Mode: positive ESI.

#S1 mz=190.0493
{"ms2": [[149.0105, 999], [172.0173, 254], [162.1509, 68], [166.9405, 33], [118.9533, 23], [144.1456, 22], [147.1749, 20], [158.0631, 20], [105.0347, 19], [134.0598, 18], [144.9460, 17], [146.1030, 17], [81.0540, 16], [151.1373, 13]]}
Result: Tentative formulas, best first: C10H8NO3+ 0.72. Top candidate: [M+H]+ of C10H7NO3. tR 43.5 min. Energy setting: 35.

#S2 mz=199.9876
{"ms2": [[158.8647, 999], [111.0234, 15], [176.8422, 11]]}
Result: Reads as inorganic or metal-containing ion. A better scan would help confirm this. Estimated probability 0.78. tR 43.6 min. Energy setting: 35.

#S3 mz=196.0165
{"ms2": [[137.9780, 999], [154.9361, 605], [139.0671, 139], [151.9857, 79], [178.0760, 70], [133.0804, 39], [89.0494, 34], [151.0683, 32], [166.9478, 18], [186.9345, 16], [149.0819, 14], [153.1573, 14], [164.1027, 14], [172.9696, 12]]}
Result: Reads as inorganic or metal-containing ion. Estimated probability 0.80. tR 43.7 min. Energy setting: 35.

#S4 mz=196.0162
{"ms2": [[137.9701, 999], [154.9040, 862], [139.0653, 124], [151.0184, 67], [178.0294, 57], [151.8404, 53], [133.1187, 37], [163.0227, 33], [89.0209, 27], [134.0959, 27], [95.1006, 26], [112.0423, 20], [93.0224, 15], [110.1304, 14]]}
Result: Reads as inorganic or metal-containing ion. Estimated probability 0.80. The spectrum may be mixed. tR 43.7 min. Energy setting: 35.

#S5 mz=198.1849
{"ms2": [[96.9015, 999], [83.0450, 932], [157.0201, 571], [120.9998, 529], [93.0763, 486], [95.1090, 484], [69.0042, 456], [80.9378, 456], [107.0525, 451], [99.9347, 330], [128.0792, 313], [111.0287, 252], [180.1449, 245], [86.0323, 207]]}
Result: Tentative composition C12H24NO+. Much of the strong signal is not assigned to this ion. The spectrum may be mixed. tR 43.9 min. Energy setting: 35.

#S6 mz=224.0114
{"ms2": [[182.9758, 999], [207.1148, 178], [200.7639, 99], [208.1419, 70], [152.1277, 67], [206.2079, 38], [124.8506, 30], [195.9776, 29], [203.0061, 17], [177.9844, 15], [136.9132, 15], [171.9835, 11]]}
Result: Reads as inorganic or metal-containing ion. A better scan would help confirm this. Estimated probability 0.78. tR 43.9 min. Energy setting: 35.

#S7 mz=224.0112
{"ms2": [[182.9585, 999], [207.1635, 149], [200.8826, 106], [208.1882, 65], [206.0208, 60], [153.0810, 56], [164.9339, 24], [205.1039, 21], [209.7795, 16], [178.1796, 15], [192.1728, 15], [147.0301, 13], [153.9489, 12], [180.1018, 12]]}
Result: Reads as inorganic or metal-containing ion. A better scan would help confirm this. Estimated probability 0.78. The spectrum may be mixed. tR 43.9 min. Energy setting: 35.

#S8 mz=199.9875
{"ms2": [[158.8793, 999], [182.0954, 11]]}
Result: Reads as inorganic or metal-containing ion. A better scan would help confirm this. Estimated probability 0.78. tR 44.0 min. Energy setting: 35.

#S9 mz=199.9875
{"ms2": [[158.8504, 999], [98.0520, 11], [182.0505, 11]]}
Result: Reads as inorganic or metal-containing ion. A better scan would help confirm this. Estimated probability 0.78. tR 44.1 min. Energy setting: 35.

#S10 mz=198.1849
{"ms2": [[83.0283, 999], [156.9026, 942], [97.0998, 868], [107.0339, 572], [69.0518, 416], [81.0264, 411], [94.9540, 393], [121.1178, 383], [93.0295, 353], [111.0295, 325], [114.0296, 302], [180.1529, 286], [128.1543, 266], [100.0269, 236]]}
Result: Tentative composition C12H24NO+. Much of the strong signal is not assigned to this ion. The spectrum may be mixed. tR 44.4 min. Energy setting: 35.

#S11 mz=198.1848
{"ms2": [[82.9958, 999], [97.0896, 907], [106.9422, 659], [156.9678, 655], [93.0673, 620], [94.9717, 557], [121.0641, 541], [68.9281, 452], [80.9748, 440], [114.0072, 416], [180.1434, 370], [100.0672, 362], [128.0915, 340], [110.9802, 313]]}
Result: Tentative composition C12H24NO+. Much of the strong signal is not assigned to this ion. tR 44.8 min. Energy setting: 35.

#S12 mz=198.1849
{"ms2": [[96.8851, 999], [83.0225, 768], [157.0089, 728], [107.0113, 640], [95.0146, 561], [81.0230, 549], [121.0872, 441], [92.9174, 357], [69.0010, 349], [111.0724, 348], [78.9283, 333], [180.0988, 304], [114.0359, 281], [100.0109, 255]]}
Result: Tentative composition C12H24NO+. Much of the strong signal is not assigned to this ion. tR 45.1 min. Energy setting: 35.

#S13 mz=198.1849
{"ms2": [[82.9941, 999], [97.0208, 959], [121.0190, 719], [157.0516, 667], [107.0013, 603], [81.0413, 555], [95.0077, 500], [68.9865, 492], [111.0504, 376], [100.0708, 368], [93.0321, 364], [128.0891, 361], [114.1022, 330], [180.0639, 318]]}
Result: Tentative composition C12H24NO+. Much of the strong signal is not assigned to this ion. tR 45.2 min. Energy setting: 35.

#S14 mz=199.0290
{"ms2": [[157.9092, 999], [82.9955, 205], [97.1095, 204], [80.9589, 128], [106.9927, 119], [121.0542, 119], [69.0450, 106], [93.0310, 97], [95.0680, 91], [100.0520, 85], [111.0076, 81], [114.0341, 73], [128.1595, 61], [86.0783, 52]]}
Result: Low-mass fragments fit 69.0450 C3H5N2+. The spectrum may be mixed. tR 45.2 min. Energy setting: 35.

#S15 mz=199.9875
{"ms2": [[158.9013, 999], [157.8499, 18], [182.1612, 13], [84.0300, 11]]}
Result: Reads as inorganic or metal-containing ion. Estimated probability 0.65. tR 45.3 min. Energy setting: 35.

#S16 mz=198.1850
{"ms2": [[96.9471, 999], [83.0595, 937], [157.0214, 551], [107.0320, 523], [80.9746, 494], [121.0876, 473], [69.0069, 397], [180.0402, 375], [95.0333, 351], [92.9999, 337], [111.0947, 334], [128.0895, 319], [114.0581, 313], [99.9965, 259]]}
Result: Tentative composition C12H24NO+. Much of the strong signal is not assigned to this ion. tR 46.0 min. Energy setting: 35.

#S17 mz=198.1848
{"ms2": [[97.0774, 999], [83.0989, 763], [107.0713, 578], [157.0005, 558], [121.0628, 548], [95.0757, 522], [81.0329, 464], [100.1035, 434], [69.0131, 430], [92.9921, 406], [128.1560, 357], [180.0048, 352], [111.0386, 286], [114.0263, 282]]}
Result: Tentative composition C12H24NO+. Much of the strong signal is not assigned to this ion. The spectrum may be mixed. tR 46.1 min. Energy setting: 35.

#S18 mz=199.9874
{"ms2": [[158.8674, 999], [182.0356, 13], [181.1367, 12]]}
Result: Reads as inorganic or metal-containing ion. A better scan would help confirm this. Estimated probability 0.78. The spectrum may be mixed. tR 46.1 min. Energy setting: 35.

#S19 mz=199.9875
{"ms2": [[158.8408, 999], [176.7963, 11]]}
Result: Reads as inorganic or metal-containing ion. A better scan would help confirm this. Estimated probability 0.78. The spectrum may be mixed. tR 46.2 min. Energy setting: 35.

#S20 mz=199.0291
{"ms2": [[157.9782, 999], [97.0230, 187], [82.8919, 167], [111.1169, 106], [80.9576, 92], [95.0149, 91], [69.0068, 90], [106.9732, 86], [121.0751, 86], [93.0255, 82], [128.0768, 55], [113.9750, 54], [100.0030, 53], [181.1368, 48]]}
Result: Unassigned. tR 46.4 min. Energy setting: 35.

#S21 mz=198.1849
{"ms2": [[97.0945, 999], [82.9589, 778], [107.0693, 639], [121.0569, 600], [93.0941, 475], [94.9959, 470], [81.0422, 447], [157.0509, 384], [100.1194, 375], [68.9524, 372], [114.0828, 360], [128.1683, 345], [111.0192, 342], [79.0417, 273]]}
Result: Tentative composition C12H24NO+. Much of the strong signal is not assigned to this ion. tR 46.4 min. Energy setting: 35.

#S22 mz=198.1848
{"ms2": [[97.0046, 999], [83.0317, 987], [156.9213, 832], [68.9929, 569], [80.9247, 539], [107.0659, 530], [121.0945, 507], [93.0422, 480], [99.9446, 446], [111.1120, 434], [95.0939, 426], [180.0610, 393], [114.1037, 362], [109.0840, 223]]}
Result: No annotation. tR 46.5 min. Energy setting: 35.

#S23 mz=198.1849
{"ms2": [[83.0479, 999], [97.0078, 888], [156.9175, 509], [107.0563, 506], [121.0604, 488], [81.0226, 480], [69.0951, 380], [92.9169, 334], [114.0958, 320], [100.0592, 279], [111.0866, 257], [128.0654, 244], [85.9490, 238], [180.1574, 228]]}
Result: Tentative composition C12H24NO+. Much of the strong signal is not assigned to this ion. tR 46.8 min. Energy setting: 35.

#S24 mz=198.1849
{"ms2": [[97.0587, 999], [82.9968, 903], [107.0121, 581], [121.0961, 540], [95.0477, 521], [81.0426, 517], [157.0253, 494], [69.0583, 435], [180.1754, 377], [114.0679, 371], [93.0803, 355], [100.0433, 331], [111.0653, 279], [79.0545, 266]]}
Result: Tentative composition C12H24NO+. Much of the strong signal is not assigned to this ion. tR 46.9 min. Energy setting: 35.

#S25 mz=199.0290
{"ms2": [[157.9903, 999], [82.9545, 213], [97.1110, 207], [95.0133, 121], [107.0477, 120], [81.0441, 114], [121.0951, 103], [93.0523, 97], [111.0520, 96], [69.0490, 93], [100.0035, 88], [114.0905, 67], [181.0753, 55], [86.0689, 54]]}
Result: Low-mass fragments fit 95.0133 C5H3O2+, 81.0441 C4H5N2+. The spectrum may be mixed. tR 47.2 min. Energy setting: 35.

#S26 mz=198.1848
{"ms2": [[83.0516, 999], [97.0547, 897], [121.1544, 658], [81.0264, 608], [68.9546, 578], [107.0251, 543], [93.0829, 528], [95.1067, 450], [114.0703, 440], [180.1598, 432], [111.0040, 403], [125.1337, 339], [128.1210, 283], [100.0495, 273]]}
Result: Tentative composition C12H24NO+. Much of the strong signal is not assigned to this ion. The spectrum may be mixed. tR 47.3 min. Energy setting: 35.

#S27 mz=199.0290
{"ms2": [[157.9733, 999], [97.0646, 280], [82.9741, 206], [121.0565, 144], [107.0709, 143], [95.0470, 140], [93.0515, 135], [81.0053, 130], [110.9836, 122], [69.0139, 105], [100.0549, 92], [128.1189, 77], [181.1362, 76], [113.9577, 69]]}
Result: Low-mass fragments fit 107.0709 C4H11O3+. tR 47.3 min. Energy setting: 35.

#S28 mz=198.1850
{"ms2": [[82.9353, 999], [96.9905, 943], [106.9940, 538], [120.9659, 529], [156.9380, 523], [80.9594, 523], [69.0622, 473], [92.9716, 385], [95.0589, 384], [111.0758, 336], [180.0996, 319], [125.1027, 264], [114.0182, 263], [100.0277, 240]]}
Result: Tentative composition C12H24NO+. Much of the strong signal is not assigned to this ion. tR 47.3 min. Energy setting: 35.

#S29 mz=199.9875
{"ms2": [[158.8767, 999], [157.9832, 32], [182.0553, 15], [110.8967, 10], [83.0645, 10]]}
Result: Reads as inorganic or metal-containing ion. Estimated probability 0.65. The spectrum may be mixed. tR 47.4 min. Energy setting: 35.

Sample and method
Mass spectrometer: LTQ-FT (Thermo Fisher Scientific)
Sample metadata: blank or medium control
Data set: LC-MS analysis of parsley
